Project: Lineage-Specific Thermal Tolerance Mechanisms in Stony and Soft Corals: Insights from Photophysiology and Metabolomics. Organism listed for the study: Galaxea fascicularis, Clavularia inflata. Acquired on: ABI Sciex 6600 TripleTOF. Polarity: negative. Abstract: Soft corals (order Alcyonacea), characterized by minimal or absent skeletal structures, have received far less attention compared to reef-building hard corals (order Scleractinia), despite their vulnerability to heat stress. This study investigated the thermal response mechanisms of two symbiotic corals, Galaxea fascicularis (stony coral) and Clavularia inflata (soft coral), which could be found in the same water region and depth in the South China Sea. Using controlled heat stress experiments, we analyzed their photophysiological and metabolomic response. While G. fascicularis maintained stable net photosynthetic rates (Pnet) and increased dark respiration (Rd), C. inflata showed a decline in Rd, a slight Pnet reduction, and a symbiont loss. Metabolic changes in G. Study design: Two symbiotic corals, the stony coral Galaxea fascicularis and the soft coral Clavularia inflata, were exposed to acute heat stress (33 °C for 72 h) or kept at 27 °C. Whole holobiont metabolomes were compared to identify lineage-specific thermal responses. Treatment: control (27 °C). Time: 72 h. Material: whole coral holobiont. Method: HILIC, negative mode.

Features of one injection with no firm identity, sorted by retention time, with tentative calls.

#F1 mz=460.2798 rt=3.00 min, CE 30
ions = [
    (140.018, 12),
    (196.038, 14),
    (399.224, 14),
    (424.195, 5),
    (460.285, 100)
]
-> Composition C23H43NO6P-; not identified further. This scan alone may not settle the call.

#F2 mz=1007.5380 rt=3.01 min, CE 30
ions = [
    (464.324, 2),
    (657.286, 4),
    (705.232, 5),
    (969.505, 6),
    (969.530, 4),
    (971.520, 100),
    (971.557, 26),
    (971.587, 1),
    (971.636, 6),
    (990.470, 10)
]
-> Neutral losses: HCl to 971.557, 2 H2O to 971.520.

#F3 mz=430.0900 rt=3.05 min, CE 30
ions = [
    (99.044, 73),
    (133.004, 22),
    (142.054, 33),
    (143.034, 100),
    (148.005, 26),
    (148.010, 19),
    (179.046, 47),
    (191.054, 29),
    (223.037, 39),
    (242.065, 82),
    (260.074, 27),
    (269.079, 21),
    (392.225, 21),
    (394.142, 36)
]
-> Tentative formulas, best first: C16H20N3O9S- 0.19.

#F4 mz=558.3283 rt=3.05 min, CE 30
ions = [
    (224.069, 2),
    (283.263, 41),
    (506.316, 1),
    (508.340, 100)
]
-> Composition C26H54ClNO7P-; not identified further.

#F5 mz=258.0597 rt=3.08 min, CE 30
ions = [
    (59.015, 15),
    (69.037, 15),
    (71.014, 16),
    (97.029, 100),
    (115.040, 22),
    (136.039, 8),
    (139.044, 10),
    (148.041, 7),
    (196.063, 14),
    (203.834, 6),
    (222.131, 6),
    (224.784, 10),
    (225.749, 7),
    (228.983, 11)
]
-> C10H12NO7-; most likely C10H13NO7 as [M-H]-. No structure assigned. This scan alone may not settle the call.
Assigned peaks: 59.015: C2H3O2-; 71.014: C3H3O2-; 97.029: C5H5O2-; 115.040: C5H7O3-; 136.039: C7H6NO2-; 148.041: C8H6NO2-; 196.063: C9H10NO4- loss of CH2O3

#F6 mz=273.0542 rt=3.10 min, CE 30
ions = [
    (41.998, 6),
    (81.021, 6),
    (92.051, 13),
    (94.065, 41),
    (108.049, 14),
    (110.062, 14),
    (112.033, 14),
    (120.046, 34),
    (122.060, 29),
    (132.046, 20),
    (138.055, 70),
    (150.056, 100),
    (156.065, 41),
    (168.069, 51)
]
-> Tentative formulas, best first: C12H10N4O2P- 0.18. Small ions: 110.062 C6H8NO-.

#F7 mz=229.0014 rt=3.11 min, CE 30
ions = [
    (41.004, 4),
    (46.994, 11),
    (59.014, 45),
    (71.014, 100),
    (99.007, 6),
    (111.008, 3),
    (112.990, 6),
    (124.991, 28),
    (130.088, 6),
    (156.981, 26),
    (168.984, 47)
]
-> Small ions: 71.014 C3H3O2-, 59.014 C2H3O2-.

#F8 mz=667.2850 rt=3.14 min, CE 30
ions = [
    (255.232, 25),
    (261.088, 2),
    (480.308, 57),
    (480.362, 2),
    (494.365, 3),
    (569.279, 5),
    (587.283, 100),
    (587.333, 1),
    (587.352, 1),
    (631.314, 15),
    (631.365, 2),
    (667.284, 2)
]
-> Tentative formulas, best first: C34H48ClO11- 0.11.

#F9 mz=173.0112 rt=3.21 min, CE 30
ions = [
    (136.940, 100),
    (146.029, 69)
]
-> Tentative composition C3H9O6S-. Another ion of the same compound would help confirm this. Much of the strong signal is not assigned to this ion.

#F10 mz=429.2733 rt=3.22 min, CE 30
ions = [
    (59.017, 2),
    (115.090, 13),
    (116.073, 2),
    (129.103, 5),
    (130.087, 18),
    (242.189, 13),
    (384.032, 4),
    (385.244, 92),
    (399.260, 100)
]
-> Tentative formulas, best first: C18H42N2O7P- 0.08.

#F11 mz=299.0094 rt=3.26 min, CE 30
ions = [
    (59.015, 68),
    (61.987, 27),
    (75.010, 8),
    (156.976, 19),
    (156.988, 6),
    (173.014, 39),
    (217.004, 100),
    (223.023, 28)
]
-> Tentative formulas, best first: C7H12N2O7PS- 0.18. Small ions: 59.015 C2H3O2-.

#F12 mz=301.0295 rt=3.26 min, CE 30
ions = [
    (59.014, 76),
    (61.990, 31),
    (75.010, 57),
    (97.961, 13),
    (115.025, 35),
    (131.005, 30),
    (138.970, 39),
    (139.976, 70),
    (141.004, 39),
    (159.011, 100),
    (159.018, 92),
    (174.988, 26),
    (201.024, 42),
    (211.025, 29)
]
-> Small ions: 75.010 C2H3O3-, 59.014 C2H3O2-.

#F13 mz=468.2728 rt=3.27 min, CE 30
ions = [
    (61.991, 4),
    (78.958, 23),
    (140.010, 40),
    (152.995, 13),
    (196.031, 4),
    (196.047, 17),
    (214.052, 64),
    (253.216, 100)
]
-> Tentative composition C21H43NO8P-. Another ion of the same compound would help confirm this.
Assigned peaks: 78.958: O3P-; 140.010: C2H7NO4P-; 152.995: C3H6O5P-; 253.216: C16H29O2-

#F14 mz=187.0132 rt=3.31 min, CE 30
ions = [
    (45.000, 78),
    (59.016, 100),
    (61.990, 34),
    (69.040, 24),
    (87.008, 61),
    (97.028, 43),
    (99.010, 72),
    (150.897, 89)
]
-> Not annotated.

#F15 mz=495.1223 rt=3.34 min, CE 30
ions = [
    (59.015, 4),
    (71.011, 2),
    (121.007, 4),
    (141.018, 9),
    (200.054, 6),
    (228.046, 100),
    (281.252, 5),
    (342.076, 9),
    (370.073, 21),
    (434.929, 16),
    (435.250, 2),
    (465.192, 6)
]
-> Tentative formulas, best first: C25H23N2O7S- 0.09. The spectrum may be mixed.
